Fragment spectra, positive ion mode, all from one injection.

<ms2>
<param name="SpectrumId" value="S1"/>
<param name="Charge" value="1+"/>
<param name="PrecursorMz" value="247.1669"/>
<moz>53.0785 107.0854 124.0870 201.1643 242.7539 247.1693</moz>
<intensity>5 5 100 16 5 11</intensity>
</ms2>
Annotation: Ion formula probably C12H19N6+. Another ion of the same compound would help confirm this. Estimated probability 0.67. Elutes at 455 s.

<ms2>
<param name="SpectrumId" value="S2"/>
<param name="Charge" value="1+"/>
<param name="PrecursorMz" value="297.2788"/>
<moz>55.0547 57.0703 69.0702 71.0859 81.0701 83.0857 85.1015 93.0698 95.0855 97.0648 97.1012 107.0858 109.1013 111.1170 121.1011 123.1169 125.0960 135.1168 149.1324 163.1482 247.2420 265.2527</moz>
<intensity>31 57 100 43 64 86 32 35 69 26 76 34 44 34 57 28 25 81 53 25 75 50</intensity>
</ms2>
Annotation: Mass differences fit CH4O to 265.2527. Fragments: 83.0857 C6H11+, 69.0702 C5H9+. A weak lead: FA 18:1 methyl ester, C19H36O2, [M+H]+. Estimated probability 0.65. Elutes at 467 s.

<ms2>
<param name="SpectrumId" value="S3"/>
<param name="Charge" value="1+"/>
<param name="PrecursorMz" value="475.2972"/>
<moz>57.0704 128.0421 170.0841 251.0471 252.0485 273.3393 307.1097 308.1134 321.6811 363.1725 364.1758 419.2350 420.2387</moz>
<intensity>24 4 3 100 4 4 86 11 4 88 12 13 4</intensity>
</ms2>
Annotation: Mass differences fit C4H8 to 419.2350. Likely formula C28H43O4P ([M+H]+, ion C28H44O4P+). Likely class: Organic phosphoric acids and derivatives. Estimated probability 0.89. Elutes at 471 s.
Structure candidates for C28H43O4P [M+H]+, most likely first: bis(2,4-ditert-butylphenyl) hydrogen phosphate, CC(C)(C)c1ccc(OP(=O)(O)Oc2ccc(C(C)(C)C)cc2C(C)(C)C)c(C(C)(C)C)c1 (0.30); bis(2,6-ditert-butylphenyl) hydrogen phosphate, CC(C)(C)c1cccc(C(C)(C)C)c1OP(=O)(O)Oc1c(C(C)(C)C)cccc1C(C)(C)C (0.07); CC(C)(C)CC(C)(C)c1ccc(OP(=O)(O)Oc2ccc(C(C)(C)CC(C)(C)C)cc2)cc1 (0.04); bis(3,5-ditert-butylphenyl) hydrogen phosphate, CC(C)(C)c1cc(OP(=O)(O)Oc2cc(C(C)(C)C)cc(C(C)(C)C)c2)cc(C(C)(C)C)c1 (0.03); none of these (0.56)

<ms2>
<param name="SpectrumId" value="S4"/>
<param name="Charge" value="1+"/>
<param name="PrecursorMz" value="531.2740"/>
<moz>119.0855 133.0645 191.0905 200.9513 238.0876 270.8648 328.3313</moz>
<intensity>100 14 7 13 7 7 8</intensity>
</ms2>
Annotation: Small ions: 133.0645 C9H9O+, 119.0855 C9H11+. Formula: undetermined. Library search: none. Elutes at 472 s.

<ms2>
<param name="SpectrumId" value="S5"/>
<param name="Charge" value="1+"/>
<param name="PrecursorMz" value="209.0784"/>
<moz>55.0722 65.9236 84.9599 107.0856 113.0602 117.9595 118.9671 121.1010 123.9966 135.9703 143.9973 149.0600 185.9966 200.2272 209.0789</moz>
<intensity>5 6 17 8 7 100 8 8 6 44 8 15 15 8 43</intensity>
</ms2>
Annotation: Ion formula probably C9H14NaO4+. Possibly formed in the source. Much of the strong signal is not assigned to this ion. Elutes at 476 s.

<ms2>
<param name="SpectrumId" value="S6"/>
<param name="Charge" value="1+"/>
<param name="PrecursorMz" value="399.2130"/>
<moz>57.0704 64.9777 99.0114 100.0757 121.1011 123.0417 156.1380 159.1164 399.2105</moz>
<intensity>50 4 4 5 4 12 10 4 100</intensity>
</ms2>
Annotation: Small ions: 156.1380 C9H18NO+, 100.0757 C5H10NO+, 57.0704 C4H9+. Formula: undetermined. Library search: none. Elutes at 481 s.

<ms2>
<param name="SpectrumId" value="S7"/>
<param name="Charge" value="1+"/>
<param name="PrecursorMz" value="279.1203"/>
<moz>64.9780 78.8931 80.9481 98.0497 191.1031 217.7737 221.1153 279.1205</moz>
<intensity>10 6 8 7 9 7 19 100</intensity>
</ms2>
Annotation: Ion formula probably C13H20NaO5+. This scan alone may not settle the call. Elutes at 484 s.

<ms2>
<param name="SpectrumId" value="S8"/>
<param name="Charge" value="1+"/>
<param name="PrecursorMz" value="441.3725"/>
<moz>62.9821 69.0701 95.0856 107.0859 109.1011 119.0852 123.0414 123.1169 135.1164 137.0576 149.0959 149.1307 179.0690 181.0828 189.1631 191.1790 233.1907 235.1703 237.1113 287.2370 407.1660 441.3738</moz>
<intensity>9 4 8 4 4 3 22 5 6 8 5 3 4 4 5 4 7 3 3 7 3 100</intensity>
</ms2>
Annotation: Main product ions: 287.2370 C20H31O+, 233.1907 C16H25O+, 189.1631 C14H21+, 149.0959 C10H13O+, 135.1164 C10H15+, 95.0856 C7H11+. Composition C30H49O2+; not identified further. Elutes at 519 s.

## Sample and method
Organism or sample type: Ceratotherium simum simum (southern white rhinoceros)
Acquired on: Q Exactive
Sample: material: feces; extract: methanol-water (1:1); sex: male; health: healthy; method: C18 reverse phase, positive ESI, Q Exactive
Dataset: SD Zoo - Rhino fecal samples 2019
Keywords: Rhino, fecal
Accession: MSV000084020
